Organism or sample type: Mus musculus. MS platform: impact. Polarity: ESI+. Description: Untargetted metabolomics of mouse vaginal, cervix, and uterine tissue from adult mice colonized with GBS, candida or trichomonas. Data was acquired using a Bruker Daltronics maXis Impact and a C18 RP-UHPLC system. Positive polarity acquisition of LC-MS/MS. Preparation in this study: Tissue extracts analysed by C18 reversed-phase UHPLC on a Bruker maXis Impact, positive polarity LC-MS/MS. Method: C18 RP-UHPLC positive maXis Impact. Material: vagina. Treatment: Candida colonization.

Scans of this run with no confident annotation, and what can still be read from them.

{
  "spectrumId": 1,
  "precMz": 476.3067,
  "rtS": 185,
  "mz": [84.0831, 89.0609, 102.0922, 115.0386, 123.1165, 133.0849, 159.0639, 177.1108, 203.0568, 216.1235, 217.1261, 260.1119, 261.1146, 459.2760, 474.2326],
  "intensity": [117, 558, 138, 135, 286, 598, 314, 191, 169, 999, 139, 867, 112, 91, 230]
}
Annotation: Best ion formula, uncertain: C20H46NO11+. This ion alone may not settle the call.

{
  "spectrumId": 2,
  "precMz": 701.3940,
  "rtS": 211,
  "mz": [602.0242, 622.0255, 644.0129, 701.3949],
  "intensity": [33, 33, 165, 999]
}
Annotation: Best ion formula, uncertain: C30H62NaO16+. This ion alone may not settle the call.

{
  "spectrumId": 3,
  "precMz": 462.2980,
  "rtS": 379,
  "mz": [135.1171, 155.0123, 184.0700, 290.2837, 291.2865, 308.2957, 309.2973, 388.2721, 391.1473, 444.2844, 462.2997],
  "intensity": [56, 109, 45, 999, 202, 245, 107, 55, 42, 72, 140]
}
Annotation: Probably LPE O-18:3, C23H44NO6P, as [M+H]+. Estimated probability 0.87.
Peak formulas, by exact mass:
- 135.1171 C10H15+
- 290.2837 C20H36N+ (loss of C3H9O6P)
- 308.2957 C20H38NO+ (loss of C3H7O5P)
- 462.2997 C23H45NO6P+ precursor

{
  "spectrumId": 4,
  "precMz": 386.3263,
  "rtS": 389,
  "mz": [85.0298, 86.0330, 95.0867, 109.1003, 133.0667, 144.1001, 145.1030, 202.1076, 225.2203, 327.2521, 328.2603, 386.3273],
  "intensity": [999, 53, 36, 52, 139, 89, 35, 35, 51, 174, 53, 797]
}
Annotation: Best ion formula, uncertain: C22H44NO4+. This scan alone may not settle the call.

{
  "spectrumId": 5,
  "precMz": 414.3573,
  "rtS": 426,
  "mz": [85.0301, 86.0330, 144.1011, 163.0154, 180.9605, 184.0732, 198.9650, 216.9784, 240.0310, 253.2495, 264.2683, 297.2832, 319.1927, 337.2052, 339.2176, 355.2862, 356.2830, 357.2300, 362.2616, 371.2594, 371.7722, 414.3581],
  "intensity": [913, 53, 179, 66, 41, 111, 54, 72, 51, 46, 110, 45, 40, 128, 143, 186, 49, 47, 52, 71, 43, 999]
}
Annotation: Best ion formula, uncertain: C24H48NO4+. This scan alone may not settle the call.

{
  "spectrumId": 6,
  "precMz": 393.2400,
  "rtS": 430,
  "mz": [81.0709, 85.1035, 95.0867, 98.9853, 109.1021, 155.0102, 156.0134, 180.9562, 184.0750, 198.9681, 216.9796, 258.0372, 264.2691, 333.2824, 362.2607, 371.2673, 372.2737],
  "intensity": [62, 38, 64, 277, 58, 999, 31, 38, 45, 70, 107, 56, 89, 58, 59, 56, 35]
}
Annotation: Composition C19H38O6P+; not identified further. Class: Glycerophospholipids. This scan alone may not settle the call. Estimated probability 0.97.
Peak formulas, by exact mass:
- 109.1021 C8H13+
- 155.0102 C3H8O5P+

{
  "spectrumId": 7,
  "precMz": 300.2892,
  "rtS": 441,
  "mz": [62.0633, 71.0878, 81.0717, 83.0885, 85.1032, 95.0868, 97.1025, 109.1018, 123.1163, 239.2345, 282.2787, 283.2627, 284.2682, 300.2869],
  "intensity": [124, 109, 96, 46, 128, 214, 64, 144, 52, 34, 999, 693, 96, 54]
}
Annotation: Best ion formula, uncertain: C18H38NO2+. The call may need more than this one scan. Estimated probability 0.64.
Peak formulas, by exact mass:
- 109.1018 C8H13+ (loss of C10H25NO2)
- 123.1163 C9H15+ (loss of C9H23NO2)
- 282.2787 C18H36NO+ (loss of H2O)
- 283.2627 C18H35O2+ (loss of NH3)
- 300.2869 C18H38NO2+ precursor
Chance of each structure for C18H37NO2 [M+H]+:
- Palmitoylethanolamide, CCCCCCCCCCCCCCCC(=O)NCCO (0.42)
- something else (0.58)

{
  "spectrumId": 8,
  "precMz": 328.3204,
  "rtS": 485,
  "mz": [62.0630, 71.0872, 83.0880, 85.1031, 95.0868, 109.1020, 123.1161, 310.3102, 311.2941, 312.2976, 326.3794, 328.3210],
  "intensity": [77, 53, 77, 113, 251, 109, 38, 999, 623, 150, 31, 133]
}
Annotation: Tentatively NAE 18:0, CCCCCCCCCCCCCCCCCC(=O)NCCO or a related isomer (C20H41NO2, [M+H]+). Class: Organonitrogen compounds. Estimated probability 0.59.
Peak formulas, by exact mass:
- 109.1020 C8H13+
- 310.3102 C20H40NO+ (loss of H2O)
- 311.2941 C20H39O2+ (loss of NH3)
- 328.3210 C20H42NO2+ precursor
Chance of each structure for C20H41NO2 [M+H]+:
- NAE 18:0, CCCCCCCCCCCCCCCCCC(=O)NCCO (0.59)
- something else (0.41)

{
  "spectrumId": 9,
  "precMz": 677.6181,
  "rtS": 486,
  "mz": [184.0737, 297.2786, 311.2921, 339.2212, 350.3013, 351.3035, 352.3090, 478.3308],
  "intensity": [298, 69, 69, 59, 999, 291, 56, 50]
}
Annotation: Best ion formula, uncertain: C40H82N2NaO4+. Estimated probability 0.61.
Peak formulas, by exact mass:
- 297.2786 C19H37O2+
- 350.3013 C20H41NNaO2+

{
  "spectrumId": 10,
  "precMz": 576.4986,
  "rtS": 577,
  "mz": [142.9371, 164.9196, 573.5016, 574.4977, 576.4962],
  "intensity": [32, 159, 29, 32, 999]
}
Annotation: Composition C34H67NNaO4+; not identified further. This ion alone may not settle the call.

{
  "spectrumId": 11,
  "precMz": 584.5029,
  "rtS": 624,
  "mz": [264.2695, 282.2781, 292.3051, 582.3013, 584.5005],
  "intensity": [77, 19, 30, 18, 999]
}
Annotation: Tentatively the lipid Cer 36:3;O2 (C36H67NO3, [M+Na]+). This ion alone may not settle the call. Estimated probability 0.53.
Peak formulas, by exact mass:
- 264.2695 C18H34N+
- 282.2781 C18H36NO+
- 584.5005 C36H67NNaO3+ precursor

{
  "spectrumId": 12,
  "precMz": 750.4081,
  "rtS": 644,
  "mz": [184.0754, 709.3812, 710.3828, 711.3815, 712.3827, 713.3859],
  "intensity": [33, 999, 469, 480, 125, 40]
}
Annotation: Ranked ion formulas (unconfirmed): C34H67NNaO11P2+, score 0.11. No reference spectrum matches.

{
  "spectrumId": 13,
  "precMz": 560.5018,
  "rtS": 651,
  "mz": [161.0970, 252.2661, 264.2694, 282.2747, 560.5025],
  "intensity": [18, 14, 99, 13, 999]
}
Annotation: Probably Cer 34:1;O2, C34H67NO3, as [M+Na]+. This ion alone may not settle the call. Estimated probability 0.73.
Peak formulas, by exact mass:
- 161.0970 C11H13O+
- 264.2694 C18H34N+
- 560.5025 C34H67NNaO3+ precursor

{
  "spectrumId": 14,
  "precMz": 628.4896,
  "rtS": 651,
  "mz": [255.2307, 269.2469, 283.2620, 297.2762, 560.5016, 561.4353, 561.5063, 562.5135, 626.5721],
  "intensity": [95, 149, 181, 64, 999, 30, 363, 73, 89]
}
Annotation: Best ion formula, uncertain: C37H67NNaO5+. This ion alone may not settle the call. Estimated probability 0.71.
Peak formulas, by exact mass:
- 255.2307 C16H31O2+
- 269.2469 C17H33O2+
- 283.2620 C18H35O2+

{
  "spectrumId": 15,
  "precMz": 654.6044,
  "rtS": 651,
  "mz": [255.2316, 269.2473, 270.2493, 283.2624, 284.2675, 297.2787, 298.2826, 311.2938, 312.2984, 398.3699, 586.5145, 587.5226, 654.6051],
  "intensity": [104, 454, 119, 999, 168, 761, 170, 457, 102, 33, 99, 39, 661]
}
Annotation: Best ion formula, uncertain: C40H80NO5+.
Peak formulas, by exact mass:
- 255.2316 C16H31O2+
- 269.2473 C17H33O2+
- 283.2624 C18H35O2+
- 297.2787 C19H37O2+
- 311.2938 C20H39O2+
- 654.6051 C40H80NO5+ precursor

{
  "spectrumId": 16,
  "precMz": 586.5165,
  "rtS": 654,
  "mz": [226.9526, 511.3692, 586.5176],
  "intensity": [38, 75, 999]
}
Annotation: Composition C36H69NNaO3+; not identified further. This ion alone may not settle the call.

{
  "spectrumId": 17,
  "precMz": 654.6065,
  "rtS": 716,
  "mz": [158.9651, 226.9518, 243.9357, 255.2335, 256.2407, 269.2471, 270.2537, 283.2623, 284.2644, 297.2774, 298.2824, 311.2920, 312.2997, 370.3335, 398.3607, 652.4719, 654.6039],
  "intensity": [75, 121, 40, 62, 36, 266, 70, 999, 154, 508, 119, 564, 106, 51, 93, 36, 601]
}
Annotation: Best ion formula, uncertain: C40H80NO5+.
Peak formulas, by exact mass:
- 255.2335 C16H31O2+
- 269.2471 C17H33O2+
- 283.2623 C18H35O2+
- 297.2774 C19H37O2+
- 370.3335 C22H44NO3+
- 398.3607 C24H48NO3+
- 654.6039 C40H80NO5+ precursor

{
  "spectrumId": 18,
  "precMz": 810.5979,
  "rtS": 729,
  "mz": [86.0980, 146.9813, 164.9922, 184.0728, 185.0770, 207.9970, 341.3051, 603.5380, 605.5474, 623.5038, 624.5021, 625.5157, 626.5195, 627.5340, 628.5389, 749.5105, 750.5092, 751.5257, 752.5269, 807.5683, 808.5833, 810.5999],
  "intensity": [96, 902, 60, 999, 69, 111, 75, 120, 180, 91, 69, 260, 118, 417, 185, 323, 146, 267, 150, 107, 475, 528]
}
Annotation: Ion C46H85NO8P+, likely [M+H]+ of C46H84NO8P; structure open. Class: Glycerophospholipids. This scan alone may not settle the call. Estimated probability 0.87.
Peak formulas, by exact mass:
- 341.3051 C21H41O3+
- 603.5380 C39H71O4+
- 605.5474 C39H73O4+
- 627.5340 C41H71O4+ (loss of C5H14NO4P)
- 751.5257 C43H76O8P+ (loss of C3H9N)
- 752.5269 C42H75NO8P+ (loss of C4H10)
- 810.5999 C46H85NO8P+ precursor

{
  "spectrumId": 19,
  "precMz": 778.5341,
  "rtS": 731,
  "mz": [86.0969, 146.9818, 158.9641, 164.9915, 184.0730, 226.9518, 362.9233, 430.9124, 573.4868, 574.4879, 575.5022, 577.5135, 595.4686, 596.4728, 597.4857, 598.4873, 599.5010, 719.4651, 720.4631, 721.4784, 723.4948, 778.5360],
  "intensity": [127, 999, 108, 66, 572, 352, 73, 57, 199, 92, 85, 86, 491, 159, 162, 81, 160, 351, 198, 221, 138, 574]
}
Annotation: Ion C42H78NNaO8P+, likely [M+Na]+ of C42H78NO8P; structure open. Class: Glycerophospholipids. Estimated probability 0.84.
Peak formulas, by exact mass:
- 86.0969 C5H12N+
- 146.9818 C2H5NaO4P+
- 164.9915 C2H7NaO5P+
- 719.4651 C39H69NaO8P+ (loss of C3H9N)
- 721.4784 C39H71NaO8P+ (loss of C3H7N)
- 778.5360 C42H78NNaO8P+ precursor
